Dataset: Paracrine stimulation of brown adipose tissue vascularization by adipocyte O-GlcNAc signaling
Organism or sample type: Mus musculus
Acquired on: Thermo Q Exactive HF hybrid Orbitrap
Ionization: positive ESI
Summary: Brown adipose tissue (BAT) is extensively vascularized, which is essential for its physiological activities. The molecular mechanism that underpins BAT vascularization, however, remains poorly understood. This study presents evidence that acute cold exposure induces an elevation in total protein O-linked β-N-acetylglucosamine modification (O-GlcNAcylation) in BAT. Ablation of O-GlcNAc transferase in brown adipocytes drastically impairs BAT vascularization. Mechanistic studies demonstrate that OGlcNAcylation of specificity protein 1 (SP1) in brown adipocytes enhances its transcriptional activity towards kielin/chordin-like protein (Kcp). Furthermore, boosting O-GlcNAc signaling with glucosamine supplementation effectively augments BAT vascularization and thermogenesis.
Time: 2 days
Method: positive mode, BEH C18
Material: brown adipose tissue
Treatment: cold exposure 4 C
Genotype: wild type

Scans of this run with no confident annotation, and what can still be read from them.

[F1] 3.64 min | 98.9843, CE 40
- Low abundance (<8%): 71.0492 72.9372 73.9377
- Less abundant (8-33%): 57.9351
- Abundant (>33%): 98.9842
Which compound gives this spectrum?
Likely inorganic or metal-containing ion.

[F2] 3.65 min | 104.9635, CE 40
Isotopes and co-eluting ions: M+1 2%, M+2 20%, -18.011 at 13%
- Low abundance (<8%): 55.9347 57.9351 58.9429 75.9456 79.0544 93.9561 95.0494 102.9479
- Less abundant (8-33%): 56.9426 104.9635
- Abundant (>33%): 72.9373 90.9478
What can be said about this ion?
Likely inorganic or metal-containing ion.

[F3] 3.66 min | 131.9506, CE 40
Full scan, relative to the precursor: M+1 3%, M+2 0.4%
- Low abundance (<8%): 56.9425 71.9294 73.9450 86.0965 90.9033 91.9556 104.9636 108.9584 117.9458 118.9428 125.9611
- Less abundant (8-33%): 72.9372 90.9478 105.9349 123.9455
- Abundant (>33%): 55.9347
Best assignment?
Likely inorganic or metal-containing ion.

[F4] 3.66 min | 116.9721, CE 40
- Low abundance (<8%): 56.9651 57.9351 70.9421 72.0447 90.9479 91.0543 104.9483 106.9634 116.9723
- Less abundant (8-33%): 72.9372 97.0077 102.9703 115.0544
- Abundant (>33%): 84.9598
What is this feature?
Likely inorganic or metal-containing ion. The spectrum may be mixed.

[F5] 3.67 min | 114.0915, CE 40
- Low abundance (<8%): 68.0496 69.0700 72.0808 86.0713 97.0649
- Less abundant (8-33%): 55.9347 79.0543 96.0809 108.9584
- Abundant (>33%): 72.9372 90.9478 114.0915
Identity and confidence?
Likely formula C6H11NO ([M+H]+, ion C6H12NO+). Some main peaks are unassigned, so the spectrum may be mixed. The spectrum may be mixed.

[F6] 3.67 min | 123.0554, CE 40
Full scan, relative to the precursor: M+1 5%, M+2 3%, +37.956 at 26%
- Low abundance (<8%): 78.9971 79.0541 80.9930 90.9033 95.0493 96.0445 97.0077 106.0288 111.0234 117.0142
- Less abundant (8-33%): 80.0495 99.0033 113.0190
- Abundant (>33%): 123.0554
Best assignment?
Likely Nicotinamide, NC(=O)c1cccnc1 (C6H6N2O, [M+H]+).

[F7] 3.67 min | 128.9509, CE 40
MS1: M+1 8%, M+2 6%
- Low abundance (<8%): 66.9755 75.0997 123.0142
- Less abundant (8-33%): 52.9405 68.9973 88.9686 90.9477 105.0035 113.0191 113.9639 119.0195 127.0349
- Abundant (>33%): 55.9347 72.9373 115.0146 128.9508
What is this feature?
Likely inorganic or metal-containing ion.

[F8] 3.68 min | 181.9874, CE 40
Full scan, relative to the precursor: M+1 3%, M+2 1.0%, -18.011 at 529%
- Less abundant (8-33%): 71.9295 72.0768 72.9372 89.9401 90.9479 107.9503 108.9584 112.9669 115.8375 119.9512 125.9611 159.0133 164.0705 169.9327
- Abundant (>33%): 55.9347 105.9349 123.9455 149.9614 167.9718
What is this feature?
Likely inorganic or metal-containing ion.

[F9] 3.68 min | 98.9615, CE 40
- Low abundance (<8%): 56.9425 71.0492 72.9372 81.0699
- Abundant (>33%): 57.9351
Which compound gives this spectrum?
Likely inorganic or metal-containing ion. The spectrum may be mixed.

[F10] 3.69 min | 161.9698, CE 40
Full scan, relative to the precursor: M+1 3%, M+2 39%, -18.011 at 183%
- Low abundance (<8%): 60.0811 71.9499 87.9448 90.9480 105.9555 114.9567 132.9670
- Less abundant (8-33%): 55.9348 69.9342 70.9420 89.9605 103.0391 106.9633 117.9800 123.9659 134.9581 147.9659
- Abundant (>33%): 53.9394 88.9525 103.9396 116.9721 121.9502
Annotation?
Likely inorganic or metal-containing ion.

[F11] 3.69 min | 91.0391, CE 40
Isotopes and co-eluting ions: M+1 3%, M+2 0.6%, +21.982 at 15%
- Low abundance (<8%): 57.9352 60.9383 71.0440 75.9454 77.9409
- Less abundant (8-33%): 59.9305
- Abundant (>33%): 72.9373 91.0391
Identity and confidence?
Likely formula C3H6O3 ([M+H]+, ion C3H7O3+).

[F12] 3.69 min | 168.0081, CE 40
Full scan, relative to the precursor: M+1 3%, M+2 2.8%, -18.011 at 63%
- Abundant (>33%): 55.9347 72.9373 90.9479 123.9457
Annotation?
Likely inorganic or metal-containing ion.

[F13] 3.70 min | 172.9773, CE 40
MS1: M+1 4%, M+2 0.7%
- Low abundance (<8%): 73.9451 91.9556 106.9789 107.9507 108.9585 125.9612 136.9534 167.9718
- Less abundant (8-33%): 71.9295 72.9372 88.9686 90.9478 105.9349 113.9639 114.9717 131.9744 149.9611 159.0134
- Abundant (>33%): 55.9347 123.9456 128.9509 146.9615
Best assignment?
Likely inorganic or metal-containing ion.

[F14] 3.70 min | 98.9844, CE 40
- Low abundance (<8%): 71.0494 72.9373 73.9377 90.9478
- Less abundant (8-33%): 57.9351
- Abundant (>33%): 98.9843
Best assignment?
Likely inorganic or metal-containing ion.

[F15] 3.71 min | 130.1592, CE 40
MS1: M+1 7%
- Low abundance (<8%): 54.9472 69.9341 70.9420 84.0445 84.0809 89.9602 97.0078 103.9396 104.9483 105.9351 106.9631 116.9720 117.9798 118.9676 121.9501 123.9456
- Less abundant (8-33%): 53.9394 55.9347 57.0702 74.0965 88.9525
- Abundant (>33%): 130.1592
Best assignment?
The ion is C8H20N+.

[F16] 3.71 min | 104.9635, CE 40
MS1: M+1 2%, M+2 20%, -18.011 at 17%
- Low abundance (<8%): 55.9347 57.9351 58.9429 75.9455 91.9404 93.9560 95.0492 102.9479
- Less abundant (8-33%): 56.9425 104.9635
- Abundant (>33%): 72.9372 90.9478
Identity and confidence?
Likely inorganic or metal-containing ion.

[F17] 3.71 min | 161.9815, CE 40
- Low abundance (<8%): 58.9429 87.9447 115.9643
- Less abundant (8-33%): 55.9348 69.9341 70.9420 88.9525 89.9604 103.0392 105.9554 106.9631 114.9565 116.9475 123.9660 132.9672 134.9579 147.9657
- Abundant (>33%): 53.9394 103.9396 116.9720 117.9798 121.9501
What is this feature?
Likely inorganic or metal-containing ion. The spectrum may be mixed.

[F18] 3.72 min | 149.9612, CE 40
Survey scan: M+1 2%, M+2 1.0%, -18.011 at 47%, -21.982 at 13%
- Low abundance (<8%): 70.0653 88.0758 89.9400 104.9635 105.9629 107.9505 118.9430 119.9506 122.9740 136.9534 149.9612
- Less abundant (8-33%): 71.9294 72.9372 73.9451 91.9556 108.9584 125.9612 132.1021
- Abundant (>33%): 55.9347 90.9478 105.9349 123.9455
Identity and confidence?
Likely inorganic or metal-containing ion.

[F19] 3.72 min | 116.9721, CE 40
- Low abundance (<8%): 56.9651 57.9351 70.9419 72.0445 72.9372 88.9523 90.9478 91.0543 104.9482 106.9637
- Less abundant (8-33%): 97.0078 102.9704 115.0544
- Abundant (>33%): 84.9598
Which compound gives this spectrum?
Likely inorganic or metal-containing ion. The spectrum may be mixed.

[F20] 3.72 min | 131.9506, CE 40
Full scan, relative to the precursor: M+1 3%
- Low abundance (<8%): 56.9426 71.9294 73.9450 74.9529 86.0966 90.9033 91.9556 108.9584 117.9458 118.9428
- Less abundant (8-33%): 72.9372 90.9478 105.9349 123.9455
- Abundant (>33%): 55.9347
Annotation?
Likely inorganic or metal-containing ion.

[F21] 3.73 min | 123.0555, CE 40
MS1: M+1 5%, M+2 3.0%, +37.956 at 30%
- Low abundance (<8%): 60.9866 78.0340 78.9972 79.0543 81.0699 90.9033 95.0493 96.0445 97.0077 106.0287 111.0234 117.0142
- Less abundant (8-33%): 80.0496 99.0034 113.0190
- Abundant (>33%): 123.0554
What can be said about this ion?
Likely Nicotinamide, NC(=O)c1cccnc1 (C6H6N2O, [M+H]+).

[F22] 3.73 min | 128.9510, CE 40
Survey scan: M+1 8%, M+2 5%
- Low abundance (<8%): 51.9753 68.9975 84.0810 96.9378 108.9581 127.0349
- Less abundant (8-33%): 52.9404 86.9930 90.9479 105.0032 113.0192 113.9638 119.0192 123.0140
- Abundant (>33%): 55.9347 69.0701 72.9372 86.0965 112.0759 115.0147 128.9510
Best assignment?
Likely iron adduct ion: FeC2H3NO2+.
